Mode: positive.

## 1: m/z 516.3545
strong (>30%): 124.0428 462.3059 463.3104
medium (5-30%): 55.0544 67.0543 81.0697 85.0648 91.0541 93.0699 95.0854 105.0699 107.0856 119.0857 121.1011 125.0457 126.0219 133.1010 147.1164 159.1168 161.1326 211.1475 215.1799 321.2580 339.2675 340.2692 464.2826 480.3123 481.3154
By mass alone: 161.1326 C12H17+, 159.1168 C12H15+, 147.1164 C11H15+, 133.1010 C10H13+, 121.1011 C9H13+, 119.0857 C9H11+, 107.0856 C8H11+, 105.0699 C8H9+, 95.0854 C7H11+, 93.0699 C7H9+, 91.0541 C7H7+, 85.0648 C5H9O+, 81.0697 C6H9+, 67.0543 C5H7+, 55.0544 C4H7+. Observed at 6.4 min.

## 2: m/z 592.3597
strong (>30%): 86.0963 [C5H12N+] 184.0732 [C5H15NO4P+]
medium (5-30%): 60.0809 [C3H10N+] 124.9998 [C2H6O4P+] 592.3602 [precursor]
weak (<5%): 104.1069 [C5H14NO+]
Tentative composition C29H55NO9P+. Class: Glycerophospholipids. Confidence 0.66. Observed at 7.5 min.

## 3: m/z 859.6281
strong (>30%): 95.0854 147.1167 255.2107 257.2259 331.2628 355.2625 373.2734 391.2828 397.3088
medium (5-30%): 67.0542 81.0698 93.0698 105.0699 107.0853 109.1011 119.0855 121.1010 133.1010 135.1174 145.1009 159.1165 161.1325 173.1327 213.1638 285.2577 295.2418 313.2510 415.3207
By mass alone: 173.1327 C13H17+, 161.1325 C12H17+, 159.1165 C12H15+, 147.1167 C11H15+, 145.1009 C11H13+, 135.1174 C10H15+, 133.1010 C10H13+, 121.1010 C9H13+, 119.0855 C9H11+, 109.1011 C8H13+, 107.0853 C8H11+, 105.0699 C8H9+, 95.0854 C7H11+, 93.0698 C7H9+, 81.0698 C6H9+, 67.0542 C5H7+. Observed at 6.3 min.

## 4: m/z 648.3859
strong (>30%): 86.0963 [C5H12N+] 184.0732 [C5H15NO4P+]
medium (5-30%): 60.0810 [C3H10N+] 104.1068 [C5H14NO+] 124.9999 [C2H6O4P+] 648.3850 [precursor]
Ion C32H59NO10P+, likely [M+H]+ of C32H58NO10P; structure open. Class: Glycerophospholipids. Confidence 0.72. Observed at 7.4 min.

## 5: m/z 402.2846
strong (>30%): 293.2106 [C18H29O3+] 367.2474 [C21H35O5+ loss of H2O + NH3]
medium (5-30%): 55.0546 [C4H7+] 67.0543 [C5H7+] 69.0699 [C5H9+] 71.0856 [C5H11+] 81.0700 [C6H9+] 93.0701 [C7H9+] 95.0493 [C6H7O+] 99.0807 [C6H11O+] 107.0858 [C8H11+] 275.2009 [C18H27O2+]
weak (<5%): 79.0543 [C6H7+] 81.0335 [C5H5O+] 95.0856 [C7H11+]
A weak lead: MG 18:3;O2, C21H36O6, [M+NH4]+. Confidence 0.69. Observed at 6.8 min.

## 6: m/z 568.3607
strong (>30%): 86.0963 [C5H12N+] 184.0732 [C5H15NO4P+]
medium (5-30%): 60.0810 [C3H10N+] 124.9998 [C2H6O4P+] 427.3051 [C24H43O6+] 568.3578 [precursor]
weak (<5%): 57.0701 [C4H9+] 87.0440 [C4H7O2+] 299.9922
Ion C27H55NO9P+, likely [M+H]+ of C27H54NO9P; structure open. Class: Glycerophospholipids. A better scan would help confirm this. Confidence 0.78. Observed at 7.7 min.

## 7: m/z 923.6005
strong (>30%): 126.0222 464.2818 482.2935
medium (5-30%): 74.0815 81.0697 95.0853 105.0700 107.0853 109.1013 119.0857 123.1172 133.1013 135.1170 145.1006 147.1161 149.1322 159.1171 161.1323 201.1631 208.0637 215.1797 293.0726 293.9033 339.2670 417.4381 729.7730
By mass alone: 161.1323 C12H17+, 159.1171 C12H15+, 149.1322 C11H17+, 147.1161 C11H15+, 145.1006 C11H13+, 135.1170 C10H15+, 133.1013 C10H13+, 123.1172 C9H15+, 119.0857 C9H11+, 109.1013 C8H13+, 107.0853 C8H11+, 105.0700 C8H9+, 95.0853 C7H11+, 81.0697 C6H9+. Observed at 6.3 min.

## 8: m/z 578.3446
strong (>30%): 184.0733 [C5H15NO4P+]
medium (5-30%): 60.0809 [C3H10N+] 86.0964 [C5H12N+] 124.9997 [C2H6O4P+] 578.3434 [precursor]
weak (<5%): 71.0730 98.9841 [H4O4P+]
Probably PC 20:2;O, C28H52NO9P, as [M+H]+. Confidence 0.77. Observed at 7.4 min.

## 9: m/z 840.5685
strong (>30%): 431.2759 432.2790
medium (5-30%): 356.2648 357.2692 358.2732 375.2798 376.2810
Tentative composition C48H80NaO10+. What was isolated is the M+1 isotope of that ion. Confidence 0.82. Observed at 6.2 min.

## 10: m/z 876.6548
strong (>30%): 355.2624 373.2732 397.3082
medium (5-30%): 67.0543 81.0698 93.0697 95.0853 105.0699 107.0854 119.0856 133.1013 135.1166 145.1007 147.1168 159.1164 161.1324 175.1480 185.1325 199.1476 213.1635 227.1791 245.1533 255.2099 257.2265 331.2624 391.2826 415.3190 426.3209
By mass alone: 161.1324 C12H17+, 159.1164 C12H15+, 147.1168 C11H15+, 145.1007 C11H13+, 135.1166 C10H15+, 133.1013 C10H13+, 119.0856 C9H11+, 107.0854 C8H11+, 105.0699 C8H9+, 95.0853 C7H11+, 93.0697 C7H9+, 81.0698 C6H9+, 67.0543 C5H7+. Observed at 6.3 min.

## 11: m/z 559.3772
strong (>30%): 506.3282 [C29H48NO4S+ loss of 2 H2O + NH3]
medium (5-30%): 55.0545 [C4H7+] 67.0543 [C5H7+] 81.0697 [C6H9+] 81.9889 86.0960 [C5H12N+] 93.0694 [C7H9+] 95.0856 [C7H11+] 104.1069 [C5H14NO+] 105.0694 [C8H9+] 107.0855 [C8H11+] 109.1012 [C8H13+] 121.1012 [C9H13+] 122.0994 126.0221 [C2H8NO3S+] 133.1007 [C10H13+] 135.1168 [C10H15+] 147.1167 [C11H15+] 149.1328 [C11H17+] 201.1642 [C15H21+] 215.1789 [C16H23+] 235.9388 394.2946 [C23H40NO4+] 535.2488
Ion C29H55N2O6S+, likely [M+NH4]+ of C29H51NO6S; structure open. Class: Steroids and steroid derivatives. Confidence 0.90. Observed at 7.4 min.
Candidates for C29H51NO6S [M+NH4]+, with the chance of each: 3alpha,7alpha-dihydroxy-5beta-cholestan-26-oyl taurine, CC(CCCC(C)C1CCC2C3C(O)CC4CC(O)CCC4(C)C3CCC12C)C(=O)NCCS(=O)(=O)O 0.20; none of these 0.80

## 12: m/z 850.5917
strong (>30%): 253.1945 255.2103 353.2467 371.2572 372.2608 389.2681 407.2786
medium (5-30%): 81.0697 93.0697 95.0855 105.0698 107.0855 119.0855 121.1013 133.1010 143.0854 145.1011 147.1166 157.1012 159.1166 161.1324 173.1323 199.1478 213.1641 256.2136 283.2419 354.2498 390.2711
By mass alone: 173.1323 C13H17+, 161.1324 C12H17+, 159.1166 C12H15+, 157.1012 C12H13+, 147.1166 C11H15+, 145.1011 C11H13+, 143.0854 C11H11+, 133.1010 C10H13+, 121.1013 C9H13+, 119.0855 C9H11+, 107.0855 C8H11+, 105.0698 C8H9+, 95.0855 C7H11+, 93.0697 C7H9+, 81.0697 C6H9+. Observed at 5.7 min.

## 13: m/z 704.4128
strong (>30%): 184.0733 [C5H15NO4P+]
medium (5-30%): 86.0963 [C5H12N+] 124.9997 [C2H6O4P+] 704.4108 [precursor]
weak (<5%): 104.1071 [C5H14NO+]
Tentative composition C35H63NO11P+. Observed at 6.8 min.

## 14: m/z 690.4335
strong (>30%): 86.0963 [C5H12N+] 184.0732 [C5H15NO4P+]
medium (5-30%): 60.0809 [C3H10N+] 124.9997 [C2H6O4P+]
weak (<5%): 672.4237 [C35H63NO9P+ loss of H2O]
Tentative composition C35H65NO10P+. This ion alone may not settle the call. Confidence 0.54. Observed at 8.1 min.

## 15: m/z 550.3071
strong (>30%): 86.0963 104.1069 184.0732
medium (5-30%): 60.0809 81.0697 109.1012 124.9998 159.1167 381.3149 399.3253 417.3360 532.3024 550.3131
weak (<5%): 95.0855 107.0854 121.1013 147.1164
Formula candidates: C33H45NO4P+, score 0.15. By mass alone: 159.1167 C12H15+, 109.1012 C8H13+, 104.1069 C5H14NO+, 86.0963 C5H12N+, 81.0697 C6H9+, 60.0809 C3H10N+. Observed at 6.0 min.

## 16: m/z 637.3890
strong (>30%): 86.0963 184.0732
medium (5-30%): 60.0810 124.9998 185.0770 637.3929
Tentative composition C31H59NO10P+. Observed at 8.1 min.

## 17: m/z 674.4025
strong (>30%): 86.0964 [C5H12N+] 184.0733 [C5H15NO4P+]
medium (5-30%): 60.0809 [C3H10N+] 71.0729 124.9998 [C2H6O4P+] 674.4005 [precursor]
Ion C34H61NO10P+, likely [M+H]+ of C34H60NO10P; structure open. Class: Glycerophospholipids. Confidence 0.71. Observed at 7.5 min.

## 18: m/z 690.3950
strong (>30%): 86.0963 [C5H12N+] 184.0732 [C5H15NO4P+]
medium (5-30%): 60.0811 [C3H10N+] 124.9999 [C2H6O4P+] 631.3213 [C31H52O11P+ loss of C3H9N] 690.3979 [precursor]
A weak lead: PC 26:4;O3, C34H60NO11P, [M+H]+. Confidence 0.59. Observed at 7.9 min.

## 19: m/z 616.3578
strong (>30%): 86.0963 [C5H12N+] 146.9817 [C2H5NaO4P+] 433.2915 [C24H42NaO5+] 557.2844 [C26H47NaO9P+ loss of C3H9N] 616.3580 [precursor]
medium (5-30%): 57.0702 [C4H9+] 71.0492 [C4H7O+] 71.0731 71.0857 [C5H11+] 99.0443 [C5H7O2+] 184.0736 227.2003 [C14H27O2+] 228.2038
weak (<5%): 109.1013 [C8H13+] 124.9998 406.9922 450.9426
A weak lead: PC 21:1;O, C29H56NO9P, [M+Na]+. Confidence 0.57. Observed at 7.9 min.

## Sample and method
Organism: Mus musculus
Acquired on: Q Exactive
Preparation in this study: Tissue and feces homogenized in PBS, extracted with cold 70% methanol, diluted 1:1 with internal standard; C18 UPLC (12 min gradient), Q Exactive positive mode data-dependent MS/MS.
This injection: material: gallbladder; genotype: Baat knockout; extract: 70% methanol
Study: BAAT knockout mouse metabolome
Accession: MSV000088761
